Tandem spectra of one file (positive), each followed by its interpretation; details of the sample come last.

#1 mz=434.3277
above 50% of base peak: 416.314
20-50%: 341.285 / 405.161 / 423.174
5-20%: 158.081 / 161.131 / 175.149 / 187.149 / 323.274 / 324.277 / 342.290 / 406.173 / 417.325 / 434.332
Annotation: Likely Glycolithocholic acid, CC(CCC(=O)NCC(=O)O)C1CCC2C3CCC4CC(O)CCC4(C)C3CCC12C or a close isomer (C26H43NO4, [M+H]+). Likely class: Steroids and steroid derivatives. tR 317 s.
Ranked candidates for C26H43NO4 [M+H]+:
- Glycolithocholic acid, CC(CCC(=O)NCC(=O)O)C1CCC2C3CCC4CC(O)CCC4(C)C3CCC12C: 25%
- other: 75%
Fragment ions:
- 417.325 C26H43NO3+•
- 416.314 C26H42NO3+ loss of H2O
- 341.285 C24H37O+ loss of C2H7NO3
- 323.274 C24H35+
- 187.149 C14H19+
- 161.131 C12H17+
- 158.081 C7H12NO3+

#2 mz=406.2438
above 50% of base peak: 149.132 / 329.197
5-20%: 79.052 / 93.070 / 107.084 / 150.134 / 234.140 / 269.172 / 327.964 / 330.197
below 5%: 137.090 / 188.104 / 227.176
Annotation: Tentative composition C19H36NO8+. This scan alone may not settle the call. tR 315 s.
Fragment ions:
- 329.197 C17H29O6+ loss of C2H7NO2
- 149.132 C11H17+
- 107.084 C8H11+
- 93.070 C7H9+

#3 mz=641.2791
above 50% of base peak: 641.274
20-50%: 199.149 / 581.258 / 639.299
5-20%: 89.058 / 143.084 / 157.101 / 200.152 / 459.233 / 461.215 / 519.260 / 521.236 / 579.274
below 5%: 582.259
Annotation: Losses from the precursor: C2H4O2 to 581.258, C6H12O6 to 461.215. Fragments with one fitting formula: 157.101 C12H13+, 143.084 C11H11+. No confident formula. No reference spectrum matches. tR 315 s.

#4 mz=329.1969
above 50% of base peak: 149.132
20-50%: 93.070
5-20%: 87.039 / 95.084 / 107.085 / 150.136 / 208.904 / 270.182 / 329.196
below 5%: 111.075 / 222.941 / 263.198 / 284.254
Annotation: C17H29O6+; most likely C17H28O6 as [M+H]+. No structure assigned. This scan alone may not settle the call. tR 315 s.
Fragment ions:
- 329.196 C17H29O6+ (precursor)
- 149.132 C11H17+
- 107.085 C8H11+
- 93.070 C7H9+

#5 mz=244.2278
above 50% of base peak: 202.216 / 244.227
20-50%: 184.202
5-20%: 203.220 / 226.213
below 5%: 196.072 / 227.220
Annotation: C14H30NO2+; most likely C14H29NO2 as [M+H]+. No structure assigned. This scan alone may not settle the call. tR 316 s.
Fragment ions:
- 244.227 C14H30NO2+ (precursor)
- 202.216 C12H28NO+ loss of C2H2O

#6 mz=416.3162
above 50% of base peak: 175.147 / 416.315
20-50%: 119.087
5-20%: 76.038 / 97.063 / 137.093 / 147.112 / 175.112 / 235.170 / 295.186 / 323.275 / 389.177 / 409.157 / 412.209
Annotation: The ion is C26H42NO3+. This scan alone may not settle the call. tR 317 s.

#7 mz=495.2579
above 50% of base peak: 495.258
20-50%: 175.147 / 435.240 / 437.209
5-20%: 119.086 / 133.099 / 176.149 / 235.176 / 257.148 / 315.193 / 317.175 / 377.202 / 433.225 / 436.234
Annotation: Tentative composition C24H40NaO9+. This scan alone may not settle the call. tR 318 s.

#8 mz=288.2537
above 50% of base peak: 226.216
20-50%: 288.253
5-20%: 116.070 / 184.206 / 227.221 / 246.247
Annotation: Tentative composition C16H34NO3+. tR 318 s.
Fragment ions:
- 288.253 C16H34NO3+ (precursor)
- 226.216 C14H28NO+ loss of C2H6O2
- 184.206 C12H26N+
- 116.070 C5H10NO2+

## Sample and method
Species: Homo sapiens
MS platform: maXis
Study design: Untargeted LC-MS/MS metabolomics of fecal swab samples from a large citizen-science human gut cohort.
Material: feces
Clinical group: healthy
Extract: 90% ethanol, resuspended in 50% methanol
Data set: AmericanGut3K dataset
